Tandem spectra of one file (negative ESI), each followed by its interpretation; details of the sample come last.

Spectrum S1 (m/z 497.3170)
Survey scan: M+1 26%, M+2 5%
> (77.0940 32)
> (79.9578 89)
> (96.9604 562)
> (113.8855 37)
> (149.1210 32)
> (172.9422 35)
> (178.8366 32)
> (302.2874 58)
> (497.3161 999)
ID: Candidate ion formulas, none certain: C24H49O8S- (score 0.15, explains 48%). Eluted at 15.1 min. CE 40.

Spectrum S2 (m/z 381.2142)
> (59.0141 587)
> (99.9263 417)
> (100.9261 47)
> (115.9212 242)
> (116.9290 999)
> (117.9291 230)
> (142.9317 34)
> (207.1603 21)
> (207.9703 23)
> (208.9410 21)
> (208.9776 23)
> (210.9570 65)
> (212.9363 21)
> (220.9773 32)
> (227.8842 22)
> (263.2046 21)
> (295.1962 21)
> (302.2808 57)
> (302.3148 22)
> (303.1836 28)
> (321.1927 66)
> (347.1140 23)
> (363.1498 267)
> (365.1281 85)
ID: Ion formula probably C17H33O9-. A better scan would help confirm this. Much of the strong signal is not assigned to this ion. The spectrum may be mixed. Eluted at 15.0 min. CE 40.

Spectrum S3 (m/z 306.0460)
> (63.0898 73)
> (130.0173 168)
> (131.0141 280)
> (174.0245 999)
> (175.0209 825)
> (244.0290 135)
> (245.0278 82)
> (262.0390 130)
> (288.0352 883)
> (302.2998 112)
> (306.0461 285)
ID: Precursor loses H2O to 288.0352. Candidate ion formulas, none certain: C14H10ClFN3O2- (score 0.18, explains 84%). Eluted at 15.0 min. CE 40.

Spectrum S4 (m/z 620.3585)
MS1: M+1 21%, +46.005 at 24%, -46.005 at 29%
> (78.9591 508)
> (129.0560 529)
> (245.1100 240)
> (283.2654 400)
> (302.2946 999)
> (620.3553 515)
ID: Ion formula probably C30H55NO10P-. This ion alone may not settle the call. (p = 0.55). Eluted at 15.1 min. CE 40.
Assigned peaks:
- m/z 620.3553 C30H55NO10P- (precursor)
- m/z 283.2654 C18H35O2-
- m/z 129.0560 C6H9O3-
- m/z 78.9591 O3P-

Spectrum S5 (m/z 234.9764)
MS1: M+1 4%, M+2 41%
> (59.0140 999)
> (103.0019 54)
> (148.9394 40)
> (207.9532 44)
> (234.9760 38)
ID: Candidate ion formulas, none certain: C6H4ClN2O6- (score 0.26, explains 63%). Eluted at 15.0 min. CE 40.

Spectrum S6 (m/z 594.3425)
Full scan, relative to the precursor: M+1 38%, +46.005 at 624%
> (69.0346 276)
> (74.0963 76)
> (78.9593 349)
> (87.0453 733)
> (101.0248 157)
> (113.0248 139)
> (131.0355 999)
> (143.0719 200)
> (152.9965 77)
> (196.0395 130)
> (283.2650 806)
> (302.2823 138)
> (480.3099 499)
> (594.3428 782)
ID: Tentatively the lipid PC 20:1;O2 (C28H54NO10P, [M-H]-). A better scan would help confirm this. (p = 0.67). Eluted at 15.0 min. CE 40.
Assigned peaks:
- m/z 594.3428 C28H53NO10P- (precursor)
- m/z 480.3099 C23H47NO7P- loss of C5H6O3
- m/z 283.2650 C18H35O2-
- m/z 196.0395 C5H11NO5P-
- m/z 152.9965 C3H6O5P-
- m/z 143.0719 C7H11O3-
- m/z 131.0355 C5H7O4-
- m/z 113.0248 C5H5O3-
- m/z 101.0248 C4H5O3-
- m/z 87.0453 C4H7O2-
- m/z 78.9593 O3P-
- m/z 69.0346 C4H5O-

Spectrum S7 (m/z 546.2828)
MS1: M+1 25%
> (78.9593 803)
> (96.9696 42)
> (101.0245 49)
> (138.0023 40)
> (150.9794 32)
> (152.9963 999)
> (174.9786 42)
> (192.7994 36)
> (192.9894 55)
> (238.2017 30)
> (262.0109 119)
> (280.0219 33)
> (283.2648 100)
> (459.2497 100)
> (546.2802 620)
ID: Probably LPS 18:0, C24H48NO9P, as [M+Na-2H]-. This ion alone may not settle the call. (p = 0.80). Eluted at 15.0 min. CE 40.
Assigned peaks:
- m/z 546.2802 C24H46NNaO9P- (precursor)
- m/z 459.2497 C21H41NaO7P- loss of C3H5NO2
- m/z 283.2648 C18H35O2-
- m/z 262.0109 C6H10NNaO7P-
- m/z 192.9894 C3H7NaO6P-
- m/z 174.9786 C3H5NaO5P-
- m/z 101.0245 C4H5O3-
- m/z 96.9696 H2O4P-
- m/z 78.9593 O3P-

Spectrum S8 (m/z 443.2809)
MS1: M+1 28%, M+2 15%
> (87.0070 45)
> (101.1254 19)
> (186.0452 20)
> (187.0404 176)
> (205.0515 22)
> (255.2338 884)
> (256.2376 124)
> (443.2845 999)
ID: Candidate ion formulas, none certain: C27H39O5- (score 0.65, explains 53%). If right, neutral C27H40O5, [M-H]-. If C27H39O5-: assigned ions: 255.2338 C16H31O2-, 187.0404 C11H7O3-. Eluted at 15.0 min. CE 40.

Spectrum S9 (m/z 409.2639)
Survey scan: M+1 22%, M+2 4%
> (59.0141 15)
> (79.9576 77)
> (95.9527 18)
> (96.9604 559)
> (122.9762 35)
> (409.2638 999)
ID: [M-H]- of C20H42O6S; a weak lead is 2-(2-hexadecoxyethoxy)ethyl hydrogen sulfate, CCCCCCCCCCCCCCCCOCCOCCOS(=O)(=O)O or something close to it. Class: Organic sulfuric acids and derivatives. (p = 0.68). Eluted at 15.0 min. CE 40.
Assigned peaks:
- m/z 409.2638 C20H41O6S- (precursor)
- m/z 122.9762 C2H3O4S-
- m/z 96.9604 HO4S-
Candidates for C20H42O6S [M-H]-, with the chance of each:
- 2-(2-hexadecoxyethoxy)ethyl hydrogen sulfate, CCCCCCCCCCCCCCCCOCCOCCOS(=O)(=O)O (0.68)
- something else (0.32)

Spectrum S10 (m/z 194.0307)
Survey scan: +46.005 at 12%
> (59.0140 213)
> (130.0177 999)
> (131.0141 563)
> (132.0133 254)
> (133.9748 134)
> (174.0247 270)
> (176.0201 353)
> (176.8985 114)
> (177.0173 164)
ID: Precursor loses H2O to 176.0201, HF to 174.0247. Eluted at 15.0 min. CE 40.

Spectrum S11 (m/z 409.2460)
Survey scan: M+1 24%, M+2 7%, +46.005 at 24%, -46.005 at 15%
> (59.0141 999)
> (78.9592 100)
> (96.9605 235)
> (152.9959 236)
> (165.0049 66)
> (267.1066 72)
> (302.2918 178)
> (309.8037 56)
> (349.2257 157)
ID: Precursor loses C2H4O2 to 349.2257. Eluted at 15.1 min. CE 40.

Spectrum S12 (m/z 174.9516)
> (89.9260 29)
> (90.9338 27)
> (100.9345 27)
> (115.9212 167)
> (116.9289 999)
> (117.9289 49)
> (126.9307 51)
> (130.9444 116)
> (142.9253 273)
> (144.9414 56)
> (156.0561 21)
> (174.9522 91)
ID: Reads as inorganic or metal-containing ion. (p = 0.80). Eluted at 15.1 min. CE 40.

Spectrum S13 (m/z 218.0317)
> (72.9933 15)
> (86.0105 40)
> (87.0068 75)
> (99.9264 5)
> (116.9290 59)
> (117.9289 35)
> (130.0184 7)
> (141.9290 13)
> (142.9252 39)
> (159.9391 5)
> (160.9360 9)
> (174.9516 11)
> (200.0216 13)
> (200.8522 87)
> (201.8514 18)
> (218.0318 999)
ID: Reads as inorganic or metal-containing ion. (p = 0.80). Eluted at 15.1 min. CE 40.

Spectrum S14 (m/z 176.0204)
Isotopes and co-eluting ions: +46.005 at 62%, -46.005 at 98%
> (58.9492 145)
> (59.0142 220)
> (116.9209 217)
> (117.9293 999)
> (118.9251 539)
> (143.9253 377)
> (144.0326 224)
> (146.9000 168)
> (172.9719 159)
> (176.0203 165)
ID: Reads as inorganic or metal-containing ion. (p = 0.80). Eluted at 15.1 min. CE 40.

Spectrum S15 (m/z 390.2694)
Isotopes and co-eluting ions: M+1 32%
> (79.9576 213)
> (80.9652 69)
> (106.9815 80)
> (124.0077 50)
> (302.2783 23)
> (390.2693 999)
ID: [M-H]- of C20H41NO4S; a weak lead is Tau-C18:0, CCCCCCCCCCCCCCCCCC(=O)NCCS(=O)(=O)O or something close to it. (p = 0.60). Eluted at 15.0 min. CE 40.
Assigned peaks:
- m/z 390.2693 C20H40NO4S- (precursor)
- m/z 124.0077 C2H6NO3S-
- m/z 106.9815 C2H3O3S-
- m/z 80.9652 HO3S-
Candidates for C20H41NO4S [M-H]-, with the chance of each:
- Tau-C18:0, CCCCCCCCCCCCCCCCCC(=O)NCCS(=O)(=O)O (0.60)
- something else (0.40)

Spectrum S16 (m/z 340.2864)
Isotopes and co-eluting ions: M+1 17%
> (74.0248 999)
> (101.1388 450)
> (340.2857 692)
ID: Ion formula probably C20H38NO3-. A better scan would help confirm this. (p = 0.90). Eluted at 15.0 min. CE 40.
Assigned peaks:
- m/z 340.2857 C20H38NO3- (precursor)
- m/z 74.0248 C2H4NO2-
Candidates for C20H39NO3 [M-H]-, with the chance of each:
- N-octadecanoyl-glycine, CCCCCCCCCCCCCCCCCC(=O)NCC(=O)O (0.28)
- GABA-C16:0, CCCCCCCCCCCCCCCC(=O)NCCCC(=O)O (0.03)
- something else (0.69)

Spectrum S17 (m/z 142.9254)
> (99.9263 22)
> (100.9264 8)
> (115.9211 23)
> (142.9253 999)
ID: Ion formula probably C3BrN2-. A better scan would help confirm this. Eluted at 15.0 min. CE 40.

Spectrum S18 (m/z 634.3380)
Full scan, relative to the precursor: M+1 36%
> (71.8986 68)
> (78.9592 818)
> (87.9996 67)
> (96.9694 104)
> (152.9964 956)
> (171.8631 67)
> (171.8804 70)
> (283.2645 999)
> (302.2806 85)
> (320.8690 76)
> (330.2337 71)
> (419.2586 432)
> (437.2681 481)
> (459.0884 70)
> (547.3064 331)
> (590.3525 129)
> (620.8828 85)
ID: Ion formula probably C30H53NO11P-. Eluted at 15.1 min. CE 40.
Assigned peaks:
- m/z 547.3064 C27H48O9P- loss of C3H5NO2
- m/z 437.2681 C21H42O7P- loss of C9H11NO4
- m/z 419.2586 C21H40O6P-
- m/z 283.2645 C18H35O2-
- m/z 152.9964 C3H6O5P-
- m/z 96.9694 H2O4P-
- m/z 78.9592 O3P-

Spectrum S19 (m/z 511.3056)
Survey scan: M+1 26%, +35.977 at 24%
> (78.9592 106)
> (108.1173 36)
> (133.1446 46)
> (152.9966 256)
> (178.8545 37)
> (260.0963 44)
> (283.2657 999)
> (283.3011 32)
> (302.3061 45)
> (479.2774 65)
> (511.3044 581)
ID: Tentatively the lipid LPG 18:0 (C24H49O9P, [M-H]-). (p = 0.59). Eluted at 15.0 min. CE 40.
Assigned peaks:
- m/z 511.3044 C24H48O9P- (precursor)
- m/z 283.2657 C18H35O2-
- m/z 152.9966 C3H6O5P-
- m/z 78.9592 O3P-

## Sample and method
Species: Mus musculus
Instrument: Thermo Q Exactive HF hybrid Orbitrap
Strain: C57 (wild-type control for Shank3b)
Material: anterior cingulate cortex
Genotype: wild type
This injection: sample source: Anterior Cingulate Cortex; chromatography: Reversed phase; Thermo Hypersil GOLD aQ (100 x 2.1mm,1.9um); treatment: WT
Project: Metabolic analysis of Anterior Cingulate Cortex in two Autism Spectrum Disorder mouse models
